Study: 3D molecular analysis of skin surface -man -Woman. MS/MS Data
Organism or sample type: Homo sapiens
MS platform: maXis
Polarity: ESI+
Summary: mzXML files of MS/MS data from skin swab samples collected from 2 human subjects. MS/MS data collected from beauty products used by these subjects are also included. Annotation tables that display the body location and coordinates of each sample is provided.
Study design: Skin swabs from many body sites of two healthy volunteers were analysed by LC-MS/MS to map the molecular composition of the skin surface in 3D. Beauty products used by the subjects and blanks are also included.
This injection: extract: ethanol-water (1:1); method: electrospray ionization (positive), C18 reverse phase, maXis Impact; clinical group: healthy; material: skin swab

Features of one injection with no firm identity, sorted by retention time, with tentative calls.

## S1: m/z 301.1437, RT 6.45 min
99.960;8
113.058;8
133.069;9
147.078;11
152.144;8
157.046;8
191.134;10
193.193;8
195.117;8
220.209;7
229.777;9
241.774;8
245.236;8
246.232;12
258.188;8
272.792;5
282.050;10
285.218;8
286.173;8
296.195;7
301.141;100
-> Tentative composition C16H22NaO4+. This ion alone may not settle the call.

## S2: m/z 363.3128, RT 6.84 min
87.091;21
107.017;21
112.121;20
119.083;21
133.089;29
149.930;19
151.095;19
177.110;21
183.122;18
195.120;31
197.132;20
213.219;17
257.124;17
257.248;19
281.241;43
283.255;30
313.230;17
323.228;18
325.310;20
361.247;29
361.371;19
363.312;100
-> Tentative composition C20H43O5+. This scan alone may not settle the call. Some main peaks are unassigned, so the spectrum may be mixed.

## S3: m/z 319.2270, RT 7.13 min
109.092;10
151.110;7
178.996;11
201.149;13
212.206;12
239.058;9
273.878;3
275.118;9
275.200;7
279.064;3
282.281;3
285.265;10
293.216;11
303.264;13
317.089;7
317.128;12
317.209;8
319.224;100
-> Tentative composition C20H31O3+. This ion alone may not settle the call.

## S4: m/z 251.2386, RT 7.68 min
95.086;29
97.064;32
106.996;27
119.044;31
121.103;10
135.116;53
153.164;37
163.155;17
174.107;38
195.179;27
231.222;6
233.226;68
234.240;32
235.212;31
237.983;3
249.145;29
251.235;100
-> Tentative composition C17H31O+.

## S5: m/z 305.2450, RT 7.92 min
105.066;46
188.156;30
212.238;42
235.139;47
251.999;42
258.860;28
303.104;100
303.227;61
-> The ion is C18H34NaO2+. This ion alone may not settle the call.

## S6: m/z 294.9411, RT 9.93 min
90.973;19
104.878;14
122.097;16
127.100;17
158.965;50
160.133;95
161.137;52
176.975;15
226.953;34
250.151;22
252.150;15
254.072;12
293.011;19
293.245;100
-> Reads as inorganic or metal-containing ion. This scan alone may not settle the call. Estimated probability 0.69.

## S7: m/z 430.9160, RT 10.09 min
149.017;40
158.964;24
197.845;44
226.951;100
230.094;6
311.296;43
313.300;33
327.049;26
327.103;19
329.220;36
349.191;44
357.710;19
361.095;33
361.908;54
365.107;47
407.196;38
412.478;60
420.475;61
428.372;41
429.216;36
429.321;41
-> Reads as inorganic or metal-containing ion. This scan alone may not settle the call. Estimated probability 0.54.
